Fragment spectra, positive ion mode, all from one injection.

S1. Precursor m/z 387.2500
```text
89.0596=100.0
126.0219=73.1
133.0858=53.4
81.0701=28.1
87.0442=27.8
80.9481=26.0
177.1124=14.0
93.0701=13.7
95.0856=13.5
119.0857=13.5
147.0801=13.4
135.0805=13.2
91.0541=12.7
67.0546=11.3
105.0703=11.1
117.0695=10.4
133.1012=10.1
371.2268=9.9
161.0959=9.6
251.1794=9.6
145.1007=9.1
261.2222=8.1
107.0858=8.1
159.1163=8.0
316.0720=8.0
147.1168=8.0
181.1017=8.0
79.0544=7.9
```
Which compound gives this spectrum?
Ion formula probably C22H36NaO4+. tR 246 s.
Annotated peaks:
67.0546 C5H7+
79.0544 C6H7+
81.0701 C6H9+
87.0442 C4H7O2+
91.0541 C7H7+
93.0701 C7H9+
95.0856 C7H11+
105.0703 C8H9+
107.0858 C8H11+
117.0695 C9H9+
119.0857 C9H11+
133.1012 C10H13+
135.0805 C9H11O+
145.1007 C11H13+
147.0801 C10H11O+
147.1168 C11H15+
159.1163 C12H15+
161.0959 C11H13O+
181.1017 C14H13+
251.1794 C19H23+
261.2222 C18H29O+

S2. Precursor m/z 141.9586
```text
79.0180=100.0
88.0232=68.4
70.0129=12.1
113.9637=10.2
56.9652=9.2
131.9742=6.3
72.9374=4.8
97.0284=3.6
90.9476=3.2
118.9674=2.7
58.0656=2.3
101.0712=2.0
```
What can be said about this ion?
Reads as inorganic or metal-containing ion. This scan alone may not settle the call. tR 243 s.

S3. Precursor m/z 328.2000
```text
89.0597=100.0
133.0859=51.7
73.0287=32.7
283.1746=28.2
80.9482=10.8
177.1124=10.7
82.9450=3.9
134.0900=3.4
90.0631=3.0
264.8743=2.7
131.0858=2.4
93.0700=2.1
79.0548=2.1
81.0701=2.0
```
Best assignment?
Ion formula probably C21H27O3+. What was isolated is the M+1 isotope of that ion. tR 244 s.

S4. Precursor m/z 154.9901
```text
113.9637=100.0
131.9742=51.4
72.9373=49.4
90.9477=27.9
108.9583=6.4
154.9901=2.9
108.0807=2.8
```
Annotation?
Reads as inorganic or metal-containing ion. tR 241 s.

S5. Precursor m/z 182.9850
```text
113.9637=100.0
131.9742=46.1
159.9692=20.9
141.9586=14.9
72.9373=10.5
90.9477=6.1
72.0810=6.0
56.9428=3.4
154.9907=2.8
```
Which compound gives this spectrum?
Reads as inorganic or metal-containing ion. tR 235 s.

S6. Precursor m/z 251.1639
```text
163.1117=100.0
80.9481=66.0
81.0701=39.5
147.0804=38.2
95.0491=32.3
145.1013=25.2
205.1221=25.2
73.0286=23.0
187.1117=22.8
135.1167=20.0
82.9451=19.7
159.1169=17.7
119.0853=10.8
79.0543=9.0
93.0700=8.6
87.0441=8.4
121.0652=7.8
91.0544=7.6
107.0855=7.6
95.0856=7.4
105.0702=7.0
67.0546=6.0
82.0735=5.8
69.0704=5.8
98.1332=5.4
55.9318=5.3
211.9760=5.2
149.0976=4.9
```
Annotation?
Ion C15H23O3+, likely [M+H]+ of C15H22O3; structure open. tR 238 s.
Annotated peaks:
67.0546 C5H7+
69.0704 C5H9+
73.0286 C3H5O2+
79.0543 C6H7+
81.0701 C6H9+
87.0441 C4H7O2+
91.0544 C7H7+
93.0700 C7H9+
95.0491 C6H7O+
95.0856 C7H11+
105.0702 C8H9+
107.0855 C8H11+
119.0853 C9H11+
121.0652 C8H9O+
135.1167 C10H15+
145.1013 C11H13+
147.0804 C10H11O+
159.1169 C12H15+ loss of C3H8O3
163.1117 C11H15O+ loss of C4H8O2
187.1117 C13H15O+ loss of C2H8O2
205.1221 C13H17O2+ loss of C2H6O

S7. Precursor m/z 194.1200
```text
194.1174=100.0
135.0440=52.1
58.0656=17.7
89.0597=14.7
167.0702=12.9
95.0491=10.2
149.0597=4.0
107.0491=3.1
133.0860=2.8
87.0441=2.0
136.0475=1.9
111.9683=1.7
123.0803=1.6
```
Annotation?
Ion C11H16NO2+, likely [M+H]+ of C11H15NO2; structure open. tR 237 s.
Annotated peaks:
58.0656 C3H8N+
95.0491 C6H7O+ loss of C5H9NO
107.0491 C7H7O+ loss of C4H9NO
135.0440 C8H7O2+ loss of C3H9N
149.0597 C9H9O2+ loss of C2H7N
194.1174 C11H16NO2+ precursor

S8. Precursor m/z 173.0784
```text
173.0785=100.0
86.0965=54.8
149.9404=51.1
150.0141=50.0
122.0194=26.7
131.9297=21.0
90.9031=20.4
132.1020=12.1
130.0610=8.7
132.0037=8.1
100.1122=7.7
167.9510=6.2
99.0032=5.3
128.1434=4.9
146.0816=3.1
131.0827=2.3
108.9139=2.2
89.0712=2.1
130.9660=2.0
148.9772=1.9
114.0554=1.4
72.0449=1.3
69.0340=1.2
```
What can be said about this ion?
Formula: undetermined. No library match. tR 244 s.

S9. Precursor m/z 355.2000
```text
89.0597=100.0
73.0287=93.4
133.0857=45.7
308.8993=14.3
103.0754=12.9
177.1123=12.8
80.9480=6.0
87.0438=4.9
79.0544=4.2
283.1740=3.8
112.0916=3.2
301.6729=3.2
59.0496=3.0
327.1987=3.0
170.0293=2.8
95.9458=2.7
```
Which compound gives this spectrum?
Small ions: 103.0754 C5H11O2+, 89.0597 C4H9O2+, 73.0287 C3H5O2+. Possible markers: 89.0597 (polyethylene glycol unit). Formula: undetermined. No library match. tR 244 s.

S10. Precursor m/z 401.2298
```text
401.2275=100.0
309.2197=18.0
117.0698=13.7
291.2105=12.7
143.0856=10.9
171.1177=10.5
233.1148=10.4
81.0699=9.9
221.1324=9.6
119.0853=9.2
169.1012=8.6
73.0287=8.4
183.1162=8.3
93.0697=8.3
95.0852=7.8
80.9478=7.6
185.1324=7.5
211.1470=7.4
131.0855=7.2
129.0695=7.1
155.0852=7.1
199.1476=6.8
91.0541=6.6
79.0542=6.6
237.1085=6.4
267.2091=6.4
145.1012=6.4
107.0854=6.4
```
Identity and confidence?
Ion C22H34NaO5+, likely [M+Na]+ of C22H34O5; structure open. tR 247 s.
Annotated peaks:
73.0287 C3H5O2+
79.0542 C6H7+
81.0699 C6H9+
91.0541 C7H7+
93.0697 C7H9+
95.0852 C7H11+
107.0854 C8H11+
117.0698 C9H9+
119.0853 C9H11+
129.0695 C10H9+
131.0855 C10H11+
143.0856 C11H11+
145.1012 C11H13+
155.0852 C12H11+
169.1012 C13H13+
171.1177 C13H15+
183.1162 C14H15+
185.1324 C14H17+
199.1476 C15H19+
233.1148 C12H18NaO3+
309.2197 C20H30NaO+ loss of C2H4O4
401.2275 C22H34NaO5+ precursor

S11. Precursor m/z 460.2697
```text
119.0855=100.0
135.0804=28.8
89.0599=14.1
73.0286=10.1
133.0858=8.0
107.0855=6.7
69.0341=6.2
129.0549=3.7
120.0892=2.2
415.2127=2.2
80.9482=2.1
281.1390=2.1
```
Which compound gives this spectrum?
Ion C26H38NO6+, likely [M+NH4]+ of C26H34O6; structure open. This scan alone may not settle the call. tR 241 s.
Annotated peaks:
69.0341 C4H5O+
73.0286 C3H5O2+
107.0855 C8H11+
119.0855 C9H11+
135.0804 C9H11O+

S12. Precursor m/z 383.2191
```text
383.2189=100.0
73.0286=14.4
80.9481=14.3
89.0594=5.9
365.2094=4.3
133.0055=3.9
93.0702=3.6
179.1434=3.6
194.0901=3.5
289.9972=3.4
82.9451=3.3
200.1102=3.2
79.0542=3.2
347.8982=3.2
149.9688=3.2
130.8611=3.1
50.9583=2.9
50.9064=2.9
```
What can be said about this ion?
Ion C22H32NaO4+, likely [M+Na]+ of C22H32O4; structure open. tR 240 s.

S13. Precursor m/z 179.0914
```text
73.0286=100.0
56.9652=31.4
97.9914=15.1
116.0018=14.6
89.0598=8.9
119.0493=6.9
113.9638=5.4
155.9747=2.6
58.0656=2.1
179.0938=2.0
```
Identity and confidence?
Ion formula probably C7H15O5+. tR 245 s.
Candidates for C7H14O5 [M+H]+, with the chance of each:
2-[2-(2-hydroxyethoxy)ethoxy]ethyl formate, O=COCCOCCOCCO: 40%
none of these: 60%
Annotated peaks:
73.0286 C3H5O2+
89.0598 C4H9O2+ loss of C3H6O3

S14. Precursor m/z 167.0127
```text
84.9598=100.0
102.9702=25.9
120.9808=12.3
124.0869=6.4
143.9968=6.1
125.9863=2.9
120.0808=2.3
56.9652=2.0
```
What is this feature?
Reads as inorganic or metal-containing ion. tR 240 s.

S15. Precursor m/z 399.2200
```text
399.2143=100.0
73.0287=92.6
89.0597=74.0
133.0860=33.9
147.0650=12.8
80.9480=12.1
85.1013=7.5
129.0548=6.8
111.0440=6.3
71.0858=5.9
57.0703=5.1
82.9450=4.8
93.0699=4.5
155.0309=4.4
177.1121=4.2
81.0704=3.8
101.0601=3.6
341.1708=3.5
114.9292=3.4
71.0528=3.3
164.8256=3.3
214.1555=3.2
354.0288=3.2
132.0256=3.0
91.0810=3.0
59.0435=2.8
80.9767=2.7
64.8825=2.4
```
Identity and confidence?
Ranked ion formulas (unconfirmed): C21H35O5S+ (76% of fragment height). If C21H35O5S+: fragments: 147.0650 C6H11O4+, 129.0548 C6H9O3+, 111.0440 C6H7O2+, 93.0699 C7H9+, 85.1013 C6H13+, 81.0704 C6H9+, 73.0287 C3H5O2+, 71.0858 C5H11+, 57.0703 C4H9+. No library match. tR 236 s.

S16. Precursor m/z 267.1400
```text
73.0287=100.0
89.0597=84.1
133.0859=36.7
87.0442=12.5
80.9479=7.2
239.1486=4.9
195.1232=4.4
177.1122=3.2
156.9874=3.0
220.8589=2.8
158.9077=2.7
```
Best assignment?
Small ions: 89.0597 C4H9O2+, 87.0442 C4H7O2+, 73.0287 C3H5O2+. Possible markers: 89.0597 (polyethylene glycol unit). Formula: undetermined. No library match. tR 236 s.

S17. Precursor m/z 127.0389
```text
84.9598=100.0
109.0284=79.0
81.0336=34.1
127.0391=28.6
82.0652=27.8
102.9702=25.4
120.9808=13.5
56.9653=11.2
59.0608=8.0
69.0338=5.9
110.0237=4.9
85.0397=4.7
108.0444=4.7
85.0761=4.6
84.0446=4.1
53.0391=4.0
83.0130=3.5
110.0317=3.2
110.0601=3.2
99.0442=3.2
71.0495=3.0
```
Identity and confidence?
Ion formula C6H7O3+; adduct and structure open. tR 241 s.

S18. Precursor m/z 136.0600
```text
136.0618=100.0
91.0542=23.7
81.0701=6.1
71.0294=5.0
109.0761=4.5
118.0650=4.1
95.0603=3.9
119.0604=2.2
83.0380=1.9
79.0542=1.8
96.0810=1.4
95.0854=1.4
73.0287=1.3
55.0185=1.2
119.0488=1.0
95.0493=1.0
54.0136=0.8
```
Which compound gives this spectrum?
Small ions: 73.0287 C3H5O2+. Formula: undetermined. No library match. tR 245 s.

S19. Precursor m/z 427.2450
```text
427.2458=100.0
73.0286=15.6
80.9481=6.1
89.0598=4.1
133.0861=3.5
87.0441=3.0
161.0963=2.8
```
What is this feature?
Ion formula probably C24H36NaO5+. This scan alone may not settle the call. tR 243 s.
Annotated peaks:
73.0286 C3H5O2+
87.0441 C4H7O2+
161.0963 C11H13O+
427.2458 C24H36NaO5+ precursor

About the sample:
Source given for the study: environmental samples
MS platform: Q Exactive
Preparation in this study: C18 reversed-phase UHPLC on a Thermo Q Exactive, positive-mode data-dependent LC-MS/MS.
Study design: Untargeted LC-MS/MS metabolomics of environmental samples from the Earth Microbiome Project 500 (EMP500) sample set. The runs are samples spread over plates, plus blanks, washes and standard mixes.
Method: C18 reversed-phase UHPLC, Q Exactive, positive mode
Project: EMP 500 Metabolomics
MassIVE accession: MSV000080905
